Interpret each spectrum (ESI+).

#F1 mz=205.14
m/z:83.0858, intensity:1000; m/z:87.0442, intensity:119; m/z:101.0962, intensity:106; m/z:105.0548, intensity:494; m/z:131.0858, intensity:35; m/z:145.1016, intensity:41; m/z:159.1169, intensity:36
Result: Formula: undetermined. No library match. RT = 5.4 min

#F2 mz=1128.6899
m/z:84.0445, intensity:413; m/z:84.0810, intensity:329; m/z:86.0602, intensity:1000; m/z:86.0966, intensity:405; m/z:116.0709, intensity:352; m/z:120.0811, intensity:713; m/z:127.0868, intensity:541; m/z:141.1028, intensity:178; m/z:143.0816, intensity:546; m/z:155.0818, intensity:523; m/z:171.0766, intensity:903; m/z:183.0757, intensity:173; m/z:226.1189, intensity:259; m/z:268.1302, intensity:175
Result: By mass alone: 171.0766 C7H11N2O3+, 155.0818 C7H11N2O2+, 143.0816 C6H11N2O2+, 141.1028 C7H13N2O+, 127.0868 C6H11N2O+, 120.0811 C8H10N+, 116.0709 C5H10NO2+, 86.0966 C5H12N+, 86.0602 C4H8NO+, 84.0810 C5H10N+, 84.0445 C4H6NO+. Commonly read as 120.0811 (phenylalanine immonium), 86.0966 (leucine or isoleucine immonium), 84.0810 (lysine or pipecolate immonium), though other structures fit. Formula: undetermined. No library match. RT = 5.4 min

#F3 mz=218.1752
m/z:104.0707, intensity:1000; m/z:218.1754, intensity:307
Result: By mass alone: 104.0707 C4H10NO2+. Formula: undetermined. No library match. RT = 5.5 min

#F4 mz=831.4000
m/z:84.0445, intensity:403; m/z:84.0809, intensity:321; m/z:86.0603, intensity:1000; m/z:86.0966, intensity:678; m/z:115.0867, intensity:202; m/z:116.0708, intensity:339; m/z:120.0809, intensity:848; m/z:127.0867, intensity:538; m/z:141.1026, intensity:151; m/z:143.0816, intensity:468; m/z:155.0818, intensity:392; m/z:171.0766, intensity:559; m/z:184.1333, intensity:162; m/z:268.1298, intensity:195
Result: By mass alone: 171.0766 C7H11N2O3+, 155.0818 C7H11N2O2+, 143.0816 C6H11N2O2+, 141.1026 C7H13N2O+, 127.0867 C6H11N2O+, 120.0809 C8H10N+, 116.0708 C5H10NO2+, 115.0867 C5H11N2O+, 86.0966 C5H12N+, 86.0603 C4H8NO+, 84.0809 C5H10N+, 84.0445 C4H6NO+. Commonly read as 120.0809 (phenylalanine immonium), 86.0966 (leucine or isoleucine immonium), 84.0809 (lysine or pipecolate immonium), though other structures fit. Formula: undetermined. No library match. RT = 5.5 min

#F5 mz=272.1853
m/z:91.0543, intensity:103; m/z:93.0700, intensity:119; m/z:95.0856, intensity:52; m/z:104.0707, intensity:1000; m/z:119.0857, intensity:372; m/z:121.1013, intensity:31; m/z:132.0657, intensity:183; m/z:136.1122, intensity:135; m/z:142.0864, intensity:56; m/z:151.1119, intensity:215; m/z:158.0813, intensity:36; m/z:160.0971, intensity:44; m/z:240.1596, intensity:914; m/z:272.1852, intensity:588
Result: By mass alone: 151.1119 C10H15O+, 142.0864 C7H12NO2+, 136.1122 C9H14N+, 132.0657 C5H10NO3+, 104.0707 C4H10NO2+, 95.0856 C7H11+, 93.0700 C7H9+. Formula: undetermined. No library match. RT = 5.5 min

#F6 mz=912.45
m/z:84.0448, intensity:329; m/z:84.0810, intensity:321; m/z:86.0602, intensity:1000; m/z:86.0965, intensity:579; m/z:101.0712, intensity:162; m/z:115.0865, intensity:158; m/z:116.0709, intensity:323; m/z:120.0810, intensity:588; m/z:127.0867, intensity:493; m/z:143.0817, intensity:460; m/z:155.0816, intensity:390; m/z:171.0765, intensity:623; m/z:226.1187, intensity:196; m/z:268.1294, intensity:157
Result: By mass alone: 171.0765 C7H11N2O3+, 155.0816 C7H11N2O2+, 143.0817 C6H11N2O2+, 127.0867 C6H11N2O+, 120.0810 C8H10N+, 116.0709 C5H10NO2+, 115.0865 C5H11N2O+, 101.0712 C4H9N2O+, 86.0965 C5H12N+, 86.0602 C4H8NO+, 84.0810 C5H10N+, 84.0448 C4H6NO+. Commonly read as 120.0810 (phenylalanine immonium), 86.0965 (leucine or isoleucine immonium), 84.0810 (lysine or pipecolate immonium), though other structures fit. Formula: undetermined. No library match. RT = 5.5 min

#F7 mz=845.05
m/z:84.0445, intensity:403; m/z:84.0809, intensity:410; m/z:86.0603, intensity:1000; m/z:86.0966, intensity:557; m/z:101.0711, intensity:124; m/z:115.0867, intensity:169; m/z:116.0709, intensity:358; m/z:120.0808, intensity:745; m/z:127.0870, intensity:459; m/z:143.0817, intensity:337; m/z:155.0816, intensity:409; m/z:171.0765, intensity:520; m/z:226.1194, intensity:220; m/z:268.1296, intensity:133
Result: By mass alone: 171.0765 C7H11N2O3+, 155.0816 C7H11N2O2+, 143.0817 C6H11N2O2+, 127.0870 C6H11N2O+, 120.0808 C8H10N+, 116.0709 C5H10NO2+, 115.0867 C5H11N2O+, 101.0711 C4H9N2O+, 86.0966 C5H12N+, 86.0603 C4H8NO+, 84.0809 C5H10N+, 84.0445 C4H6NO+. Commonly read as 120.0808 (phenylalanine immonium), 86.0966 (leucine or isoleucine immonium), 84.0809 (lysine or pipecolate immonium), though other structures fit. Formula: undetermined. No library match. RT = 5.6 min

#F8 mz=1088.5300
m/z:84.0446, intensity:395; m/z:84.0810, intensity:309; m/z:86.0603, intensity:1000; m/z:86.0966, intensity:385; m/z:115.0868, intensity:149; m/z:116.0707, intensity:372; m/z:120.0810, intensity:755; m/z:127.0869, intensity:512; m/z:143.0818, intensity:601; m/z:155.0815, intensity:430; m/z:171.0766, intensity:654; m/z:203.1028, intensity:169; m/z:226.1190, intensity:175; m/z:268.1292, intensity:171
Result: By mass alone: 171.0766 C7H11N2O3+, 155.0815 C7H11N2O2+, 143.0818 C6H11N2O2+, 127.0869 C6H11N2O+, 120.0810 C8H10N+, 116.0707 C5H10NO2+, 115.0868 C5H11N2O+, 86.0966 C5H12N+, 86.0603 C4H8NO+, 84.0810 C5H10N+, 84.0446 C4H6NO+. Commonly read as 120.0810 (phenylalanine immonium), 86.0966 (leucine or isoleucine immonium), 84.0810 (lysine or pipecolate immonium), though other structures fit. Formula: undetermined. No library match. RT = 5.6 min

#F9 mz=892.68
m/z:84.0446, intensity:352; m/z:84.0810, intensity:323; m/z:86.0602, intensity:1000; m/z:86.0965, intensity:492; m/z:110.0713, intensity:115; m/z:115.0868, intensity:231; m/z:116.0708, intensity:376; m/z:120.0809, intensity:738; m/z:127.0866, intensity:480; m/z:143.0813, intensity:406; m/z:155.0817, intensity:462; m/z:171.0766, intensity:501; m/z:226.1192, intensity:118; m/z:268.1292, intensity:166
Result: By mass alone: 171.0766 C7H11N2O3+, 155.0817 C7H11N2O2+, 143.0813 C6H11N2O2+, 127.0866 C6H11N2O+, 120.0809 C8H10N+, 116.0708 C5H10NO2+, 115.0868 C5H11N2O+, 110.0713 C5H8N3+, 86.0965 C5H12N+, 86.0602 C4H8NO+, 84.0810 C5H10N+, 84.0446 C4H6NO+. Commonly read as 120.0809 (phenylalanine immonium), 86.0965 (leucine or isoleucine immonium), 84.0810 (lysine or pipecolate immonium), though other structures fit. Formula: undetermined. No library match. RT = 5.6 min

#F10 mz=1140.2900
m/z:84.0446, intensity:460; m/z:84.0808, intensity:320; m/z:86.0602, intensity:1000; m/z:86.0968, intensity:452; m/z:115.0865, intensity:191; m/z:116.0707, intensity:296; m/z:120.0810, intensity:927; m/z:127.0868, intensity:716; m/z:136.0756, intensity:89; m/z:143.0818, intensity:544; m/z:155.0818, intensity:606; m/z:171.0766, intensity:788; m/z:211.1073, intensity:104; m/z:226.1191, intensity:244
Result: By mass alone: 171.0766 C7H11N2O3+, 155.0818 C7H11N2O2+, 143.0818 C6H11N2O2+, 127.0868 C6H11N2O+, 120.0810 C8H10N+, 116.0707 C5H10NO2+, 115.0865 C5H11N2O+, 86.0968 C5H12N+, 86.0602 C4H8NO+, 84.0808 C5H10N+, 84.0446 C4H6NO+. Commonly read as 120.0810 (phenylalanine immonium), 86.0968 (leucine or isoleucine immonium), 84.0808 (lysine or pipecolate immonium), though other structures fit. Formula: undetermined. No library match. RT = 5.6 min

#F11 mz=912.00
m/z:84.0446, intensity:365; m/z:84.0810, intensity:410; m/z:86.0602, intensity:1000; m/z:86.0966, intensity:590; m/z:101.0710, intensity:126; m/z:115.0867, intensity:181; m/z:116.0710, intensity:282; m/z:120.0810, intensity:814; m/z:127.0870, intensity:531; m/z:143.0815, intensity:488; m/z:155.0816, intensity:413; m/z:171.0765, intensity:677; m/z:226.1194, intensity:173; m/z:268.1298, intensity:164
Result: By mass alone: 171.0765 C7H11N2O3+, 155.0816 C7H11N2O2+, 143.0815 C6H11N2O2+, 127.0870 C6H11N2O+, 120.0810 C8H10N+, 116.0710 C5H10NO2+, 115.0867 C5H11N2O+, 101.0710 C4H9N2O+, 86.0966 C5H12N+, 86.0602 C4H8NO+, 84.0810 C5H10N+, 84.0446 C4H6NO+. Commonly read as 120.0810 (phenylalanine immonium), 86.0966 (leucine or isoleucine immonium), 84.0810 (lysine or pipecolate immonium), though other structures fit. Formula: undetermined. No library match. RT = 5.6 min

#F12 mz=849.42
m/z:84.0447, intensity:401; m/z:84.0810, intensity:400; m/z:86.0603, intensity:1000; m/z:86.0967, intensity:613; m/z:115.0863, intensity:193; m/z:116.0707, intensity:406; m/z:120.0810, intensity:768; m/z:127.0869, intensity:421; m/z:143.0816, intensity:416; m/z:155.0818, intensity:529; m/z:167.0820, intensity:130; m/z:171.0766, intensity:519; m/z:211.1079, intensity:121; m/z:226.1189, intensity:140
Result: By mass alone: 171.0766 C7H11N2O3+, 167.0820 C8H11N2O2+, 155.0818 C7H11N2O2+, 143.0816 C6H11N2O2+, 127.0869 C6H11N2O+, 120.0810 C8H10N+, 116.0707 C5H10NO2+, 115.0863 C5H11N2O+, 86.0967 C5H12N+, 86.0603 C4H8NO+, 84.0810 C5H10N+, 84.0447 C4H6NO+. Commonly read as 120.0810 (phenylalanine immonium), 86.0967 (leucine or isoleucine immonium), 84.0810 (lysine or pipecolate immonium), though other structures fit. Formula: undetermined. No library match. RT = 5.7 min

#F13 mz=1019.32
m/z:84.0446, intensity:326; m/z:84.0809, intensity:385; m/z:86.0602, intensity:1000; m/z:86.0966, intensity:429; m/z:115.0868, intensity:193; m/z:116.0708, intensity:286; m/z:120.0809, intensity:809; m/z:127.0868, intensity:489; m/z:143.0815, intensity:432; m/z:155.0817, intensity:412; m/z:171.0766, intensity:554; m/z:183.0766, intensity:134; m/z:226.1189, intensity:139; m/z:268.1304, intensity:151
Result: By mass alone: 171.0766 C7H11N2O3+, 155.0817 C7H11N2O2+, 143.0815 C6H11N2O2+, 127.0868 C6H11N2O+, 120.0809 C8H10N+, 116.0708 C5H10NO2+, 115.0868 C5H11N2O+, 86.0966 C5H12N+, 86.0602 C4H8NO+, 84.0809 C5H10N+, 84.0446 C4H6NO+. Commonly read as 120.0809 (phenylalanine immonium), 86.0966 (leucine or isoleucine immonium), 84.0809 (lysine or pipecolate immonium), though other structures fit. Formula: undetermined. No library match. RT = 5.7 min

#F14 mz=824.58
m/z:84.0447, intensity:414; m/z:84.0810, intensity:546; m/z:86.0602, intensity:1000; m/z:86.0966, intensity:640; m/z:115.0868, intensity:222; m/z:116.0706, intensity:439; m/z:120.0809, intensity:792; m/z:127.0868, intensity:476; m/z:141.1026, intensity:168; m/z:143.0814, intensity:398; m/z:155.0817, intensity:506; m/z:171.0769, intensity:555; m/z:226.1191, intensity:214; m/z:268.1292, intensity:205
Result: By mass alone: 171.0769 C7H11N2O3+, 155.0817 C7H11N2O2+, 143.0814 C6H11N2O2+, 141.1026 C7H13N2O+, 127.0868 C6H11N2O+, 120.0809 C8H10N+, 116.0706 C5H10NO2+, 115.0868 C5H11N2O+, 86.0966 C5H12N+, 86.0602 C4H8NO+, 84.0810 C5H10N+, 84.0447 C4H6NO+. Commonly read as 120.0809 (phenylalanine immonium), 86.0966 (leucine or isoleucine immonium), 84.0810 (lysine or pipecolate immonium), though other structures fit. Formula: undetermined. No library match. RT = 5.7 min

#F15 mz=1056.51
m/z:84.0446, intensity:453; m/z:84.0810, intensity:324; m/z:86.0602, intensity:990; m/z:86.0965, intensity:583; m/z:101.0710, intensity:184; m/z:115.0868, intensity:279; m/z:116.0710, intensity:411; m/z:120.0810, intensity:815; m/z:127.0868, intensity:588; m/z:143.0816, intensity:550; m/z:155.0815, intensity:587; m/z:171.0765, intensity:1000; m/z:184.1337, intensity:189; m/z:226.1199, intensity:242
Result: By mass alone: 171.0765 C7H11N2O3+, 155.0815 C7H11N2O2+, 143.0816 C6H11N2O2+, 127.0868 C6H11N2O+, 120.0810 C8H10N+, 116.0710 C5H10NO2+, 115.0868 C5H11N2O+, 101.0710 C4H9N2O+, 86.0965 C5H12N+, 86.0602 C4H8NO+, 84.0810 C5H10N+, 84.0446 C4H6NO+. Commonly read as 120.0810 (phenylalanine immonium), 86.0965 (leucine or isoleucine immonium), 84.0810 (lysine or pipecolate immonium), though other structures fit. Formula: undetermined. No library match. RT = 5.7 min

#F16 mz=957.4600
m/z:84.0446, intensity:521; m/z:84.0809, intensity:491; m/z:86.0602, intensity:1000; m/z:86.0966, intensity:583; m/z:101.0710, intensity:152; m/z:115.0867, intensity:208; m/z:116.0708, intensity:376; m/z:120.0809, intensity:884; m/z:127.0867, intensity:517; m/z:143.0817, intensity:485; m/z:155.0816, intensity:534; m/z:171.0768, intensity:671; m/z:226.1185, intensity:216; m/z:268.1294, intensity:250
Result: By mass alone: 171.0768 C7H11N2O3+, 155.0816 C7H11N2O2+, 143.0817 C6H11N2O2+, 127.0867 C6H11N2O+, 120.0809 C8H10N+, 116.0708 C5H10NO2+, 115.0867 C5H11N2O+, 101.0710 C4H9N2O+, 86.0966 C5H12N+, 86.0602 C4H8NO+, 84.0809 C5H10N+, 84.0446 C4H6NO+. Commonly read as 120.0809 (phenylalanine immonium), 86.0966 (leucine or isoleucine immonium), 84.0809 (lysine or pipecolate immonium), though other structures fit. Formula: undetermined. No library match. RT = 5.7 min

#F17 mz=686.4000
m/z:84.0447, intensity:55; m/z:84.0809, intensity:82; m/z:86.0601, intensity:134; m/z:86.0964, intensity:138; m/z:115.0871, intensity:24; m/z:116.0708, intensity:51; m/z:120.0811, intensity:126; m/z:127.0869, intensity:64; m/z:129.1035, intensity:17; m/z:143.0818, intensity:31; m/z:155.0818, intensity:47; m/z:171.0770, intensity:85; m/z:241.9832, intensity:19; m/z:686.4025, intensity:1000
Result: By mass alone: 171.0770 C7H11N2O3+, 155.0818 C7H11N2O2+, 143.0818 C6H11N2O2+, 127.0869 C6H11N2O+, 120.0811 C8H10N+, 116.0708 C5H10NO2+, 115.0871 C5H11N2O+, 86.0964 C5H12N+, 86.0601 C4H8NO+, 84.0809 C5H10N+, 84.0447 C4H6NO+. Commonly read as 120.0811 (phenylalanine immonium), 86.0964 (leucine or isoleucine immonium), 84.0809 (lysine or pipecolate immonium), though other structures fit. Formula: undetermined. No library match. RT = 5.7 min

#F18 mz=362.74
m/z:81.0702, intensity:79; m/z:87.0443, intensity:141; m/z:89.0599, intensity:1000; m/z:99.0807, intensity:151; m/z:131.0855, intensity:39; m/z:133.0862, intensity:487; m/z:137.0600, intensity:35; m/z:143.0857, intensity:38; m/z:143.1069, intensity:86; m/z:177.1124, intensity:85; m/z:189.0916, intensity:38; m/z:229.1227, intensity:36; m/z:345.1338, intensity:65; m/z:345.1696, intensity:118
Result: By mass alone: 143.1069 C8H15O2+, 133.0862 C6H13O3+, 99.0807 C6H11O+, 89.0599 C4H9O2+, 87.0443 C4H7O2+, 81.0702 C6H9+. Commonly read as 133.0862 (polyethylene glycol unit), 89.0599 (polyethylene glycol unit), though other structures fit. Formula: undetermined. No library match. RT = 5.7 min

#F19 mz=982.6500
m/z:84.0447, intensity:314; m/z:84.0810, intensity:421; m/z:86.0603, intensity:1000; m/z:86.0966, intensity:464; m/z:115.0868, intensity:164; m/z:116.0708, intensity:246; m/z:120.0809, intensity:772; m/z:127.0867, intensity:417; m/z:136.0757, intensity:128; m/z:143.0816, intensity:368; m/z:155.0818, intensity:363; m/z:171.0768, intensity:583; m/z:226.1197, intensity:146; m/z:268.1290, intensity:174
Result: By mass alone: 171.0768 C7H11N2O3+, 155.0818 C7H11N2O2+, 143.0816 C6H11N2O2+, 136.0757 C8H10NO+, 127.0867 C6H11N2O+, 120.0809 C8H10N+, 116.0708 C5H10NO2+, 115.0868 C5H11N2O+, 86.0966 C5H12N+, 86.0603 C4H8NO+, 84.0810 C5H10N+, 84.0447 C4H6NO+. Commonly read as 120.0809 (phenylalanine immonium), 86.0966 (leucine or isoleucine immonium), 84.0810 (lysine or pipecolate immonium), though other structures fit. Formula: undetermined. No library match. RT = 5.7 min

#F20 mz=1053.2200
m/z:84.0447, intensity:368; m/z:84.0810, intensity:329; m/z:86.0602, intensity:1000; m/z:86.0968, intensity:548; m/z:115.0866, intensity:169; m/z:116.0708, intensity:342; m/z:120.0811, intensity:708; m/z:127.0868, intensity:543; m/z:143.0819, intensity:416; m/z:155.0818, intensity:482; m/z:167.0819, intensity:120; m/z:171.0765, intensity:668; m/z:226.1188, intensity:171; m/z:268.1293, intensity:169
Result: By mass alone: 171.0765 C7H11N2O3+, 167.0819 C8H11N2O2+, 155.0818 C7H11N2O2+, 143.0819 C6H11N2O2+, 127.0868 C6H11N2O+, 120.0811 C8H10N+, 116.0708 C5H10NO2+, 115.0866 C5H11N2O+, 86.0968 C5H12N+, 86.0602 C4H8NO+, 84.0810 C5H10N+, 84.0447 C4H6NO+. Commonly read as 120.0811 (phenylalanine immonium), 86.0968 (leucine or isoleucine immonium), 84.0810 (lysine or pipecolate immonium), though other structures fit. Formula: undetermined. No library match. RT = 5.8 min

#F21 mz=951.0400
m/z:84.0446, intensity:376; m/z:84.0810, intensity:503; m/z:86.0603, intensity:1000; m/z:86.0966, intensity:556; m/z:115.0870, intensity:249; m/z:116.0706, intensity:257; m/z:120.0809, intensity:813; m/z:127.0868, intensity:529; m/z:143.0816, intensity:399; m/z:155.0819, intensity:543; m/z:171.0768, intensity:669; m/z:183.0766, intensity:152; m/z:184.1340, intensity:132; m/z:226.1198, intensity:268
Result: By mass alone: 171.0768 C7H11N2O3+, 155.0819 C7H11N2O2+, 143.0816 C6H11N2O2+, 127.0868 C6H11N2O+, 120.0809 C8H10N+, 116.0706 C5H10NO2+, 115.0870 C5H11N2O+, 86.0966 C5H12N+, 86.0603 C4H8NO+, 84.0810 C5H10N+, 84.0446 C4H6NO+. Commonly read as 120.0809 (phenylalanine immonium), 86.0966 (leucine or isoleucine immonium), 84.0810 (lysine or pipecolate immonium), though other structures fit. Formula: undetermined. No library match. RT = 5.8 min

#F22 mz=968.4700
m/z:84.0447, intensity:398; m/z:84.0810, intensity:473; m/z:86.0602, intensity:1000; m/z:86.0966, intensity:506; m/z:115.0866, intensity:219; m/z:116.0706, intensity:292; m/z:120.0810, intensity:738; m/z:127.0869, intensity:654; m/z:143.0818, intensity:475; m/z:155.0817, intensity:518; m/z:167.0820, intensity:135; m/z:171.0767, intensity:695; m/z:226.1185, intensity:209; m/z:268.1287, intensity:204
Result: By mass alone: 171.0767 C7H11N2O3+, 167.0820 C8H11N2O2+, 155.0817 C7H11N2O2+, 143.0818 C6H11N2O2+, 127.0869 C6H11N2O+, 120.0810 C8H10N+, 116.0706 C5H10NO2+, 115.0866 C5H11N2O+, 86.0966 C5H12N+, 86.0602 C4H8NO+, 84.0810 C5H10N+, 84.0447 C4H6NO+. Commonly read as 120.0810 (phenylalanine immonium), 86.0966 (leucine or isoleucine immonium), 84.0810 (lysine or pipecolate immonium), though other structures fit. Formula: undetermined. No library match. RT = 5.8 min

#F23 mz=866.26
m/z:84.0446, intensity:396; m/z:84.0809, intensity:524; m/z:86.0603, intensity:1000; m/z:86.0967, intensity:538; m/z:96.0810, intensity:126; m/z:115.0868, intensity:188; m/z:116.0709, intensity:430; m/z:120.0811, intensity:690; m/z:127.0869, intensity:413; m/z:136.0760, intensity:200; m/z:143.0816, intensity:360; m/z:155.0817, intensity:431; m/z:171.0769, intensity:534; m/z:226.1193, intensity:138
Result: By mass alone: 171.0769 C7H11N2O3+, 155.0817 C7H11N2O2+, 143.0816 C6H11N2O2+, 136.0760 C8H10NO+, 127.0869 C6H11N2O+, 120.0811 C8H10N+, 116.0709 C5H10NO2+, 115.0868 C5H11N2O+, 96.0810 C6H10N+, 86.0967 C5H12N+, 86.0603 C4H8NO+, 84.0809 C5H10N+, 84.0446 C4H6NO+. Commonly read as 136.0760 (tyrosine immonium), 120.0811 (phenylalanine immonium), 86.0967 (leucine or isoleucine immonium), though other structures fit. Formula: undetermined. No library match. RT = 5.8 min

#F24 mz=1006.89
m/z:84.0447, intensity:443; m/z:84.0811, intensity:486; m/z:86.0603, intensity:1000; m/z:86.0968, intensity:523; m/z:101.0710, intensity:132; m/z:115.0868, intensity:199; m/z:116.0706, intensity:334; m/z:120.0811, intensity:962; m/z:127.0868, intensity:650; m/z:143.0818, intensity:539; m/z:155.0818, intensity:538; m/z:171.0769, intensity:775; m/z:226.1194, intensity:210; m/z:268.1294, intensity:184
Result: By mass alone: 171.0769 C7H11N2O3+, 155.0818 C7H11N2O2+, 143.0818 C6H11N2O2+, 127.0868 C6H11N2O+, 120.0811 C8H10N+, 116.0706 C5H10NO2+, 115.0868 C5H11N2O+, 101.0710 C4H9N2O+, 86.0968 C5H12N+, 86.0603 C4H8NO+, 84.0811 C5H10N+, 84.0447 C4H6NO+. Commonly read as 120.0811 (phenylalanine immonium), 86.0968 (leucine or isoleucine immonium), 84.0811 (lysine or pipecolate immonium), though other structures fit. Formula: undetermined. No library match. RT = 5.8 min

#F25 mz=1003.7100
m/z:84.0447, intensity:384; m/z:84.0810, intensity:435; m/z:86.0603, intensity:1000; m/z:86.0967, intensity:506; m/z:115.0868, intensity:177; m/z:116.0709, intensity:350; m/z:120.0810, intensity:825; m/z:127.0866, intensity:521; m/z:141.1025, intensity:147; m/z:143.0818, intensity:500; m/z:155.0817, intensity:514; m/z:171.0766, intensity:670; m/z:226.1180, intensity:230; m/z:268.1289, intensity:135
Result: By mass alone: 171.0766 C7H11N2O3+, 155.0817 C7H11N2O2+, 143.0818 C6H11N2O2+, 141.1025 C7H13N2O+, 127.0866 C6H11N2O+, 120.0810 C8H10N+, 116.0709 C5H10NO2+, 115.0868 C5H11N2O+, 86.0967 C5H12N+, 86.0603 C4H8NO+, 84.0810 C5H10N+, 84.0447 C4H6NO+. Commonly read as 120.0810 (phenylalanine immonium), 86.0967 (leucine or isoleucine immonium), 84.0810 (lysine or pipecolate immonium), though other structures fit. Formula: undetermined. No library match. RT = 5.8 min

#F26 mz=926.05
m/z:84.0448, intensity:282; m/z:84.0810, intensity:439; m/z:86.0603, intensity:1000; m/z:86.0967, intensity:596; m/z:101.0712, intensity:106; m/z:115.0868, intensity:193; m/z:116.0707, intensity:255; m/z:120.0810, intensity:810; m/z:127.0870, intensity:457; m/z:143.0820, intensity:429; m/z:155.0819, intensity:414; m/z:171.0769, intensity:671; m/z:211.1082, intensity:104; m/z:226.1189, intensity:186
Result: By mass alone: 171.0769 C7H11N2O3+, 155.0819 C7H11N2O2+, 143.0820 C6H11N2O2+, 127.0870 C6H11N2O+, 120.0810 C8H10N+, 116.0707 C5H10NO2+, 115.0868 C5H11N2O+, 101.0712 C4H9N2O+, 86.0967 C5H12N+, 86.0603 C4H8NO+, 84.0810 C5H10N+, 84.0448 C4H6NO+. Commonly read as 120.0810 (phenylalanine immonium), 86.0967 (leucine or isoleucine immonium), 84.0810 (lysine or pipecolate immonium), though other structures fit. Formula: undetermined. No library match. RT = 5.8 min

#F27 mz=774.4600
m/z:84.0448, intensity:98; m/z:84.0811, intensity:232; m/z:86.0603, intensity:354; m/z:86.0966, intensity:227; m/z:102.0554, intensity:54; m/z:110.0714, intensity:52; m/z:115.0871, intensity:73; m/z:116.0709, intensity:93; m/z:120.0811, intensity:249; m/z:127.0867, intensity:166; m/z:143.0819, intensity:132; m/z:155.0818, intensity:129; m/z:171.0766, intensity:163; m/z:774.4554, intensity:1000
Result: By mass alone: 171.0766 C7H11N2O3+, 155.0818 C7H11N2O2+, 143.0819 C6H11N2O2+, 127.0867 C6H11N2O+, 120.0811 C8H10N+, 116.0709 C5H10NO2+, 115.0871 C5H11N2O+, 110.0714 C5H8N3+, 102.0554 C4H8NO2+, 86.0966 C5H12N+, 86.0603 C4H8NO+, 84.0811 C5H10N+, 84.0448 C4H6NO+. Commonly read as 120.0811 (phenylalanine immonium), 86.0966 (leucine or isoleucine immonium), 84.0811 (lysine or pipecolate immonium), though other structures fit. Formula: undetermined. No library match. RT = 5.8 min

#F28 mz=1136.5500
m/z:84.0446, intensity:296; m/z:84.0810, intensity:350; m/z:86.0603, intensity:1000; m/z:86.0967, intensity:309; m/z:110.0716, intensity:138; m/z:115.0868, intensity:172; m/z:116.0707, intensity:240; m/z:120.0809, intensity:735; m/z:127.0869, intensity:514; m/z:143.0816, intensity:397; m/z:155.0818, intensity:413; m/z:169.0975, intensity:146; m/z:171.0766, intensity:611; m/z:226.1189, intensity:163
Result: By mass alone: 171.0766 C7H11N2O3+, 169.0975 C8H13N2O2+, 155.0818 C7H11N2O2+, 143.0816 C6H11N2O2+, 127.0869 C6H11N2O+, 120.0809 C8H10N+, 116.0707 C5H10NO2+, 115.0868 C5H11N2O+, 110.0716 C5H8N3+, 86.0967 C5H12N+, 86.0603 C4H8NO+, 84.0810 C5H10N+, 84.0446 C4H6NO+. Commonly read as 120.0809 (phenylalanine immonium), 86.0967 (leucine or isoleucine immonium), 84.0810 (lysine or pipecolate immonium), though other structures fit. Formula: undetermined. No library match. RT = 5.8 min

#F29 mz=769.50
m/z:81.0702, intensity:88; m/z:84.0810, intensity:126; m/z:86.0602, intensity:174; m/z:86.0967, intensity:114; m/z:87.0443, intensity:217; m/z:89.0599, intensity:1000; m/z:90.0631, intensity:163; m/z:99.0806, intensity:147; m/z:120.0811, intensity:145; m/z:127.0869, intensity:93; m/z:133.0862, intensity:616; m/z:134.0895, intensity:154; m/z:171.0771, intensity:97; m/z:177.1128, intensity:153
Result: Likely formula C34H70O17 ([M+NH4]+, ion C34H74NO17+). Likely class: Organooxygen compounds. The selected precursor is its M+1 isotope peak. RT = 5.8 min

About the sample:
Source given for the study: environmental samples
Acquired on: Q Exactive
Preparation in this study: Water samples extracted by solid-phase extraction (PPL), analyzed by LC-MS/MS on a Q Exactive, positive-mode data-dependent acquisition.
Setting: coral reef, Moorea
Material: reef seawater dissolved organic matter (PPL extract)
Extract: solid-phase extraction (PPL)
Study: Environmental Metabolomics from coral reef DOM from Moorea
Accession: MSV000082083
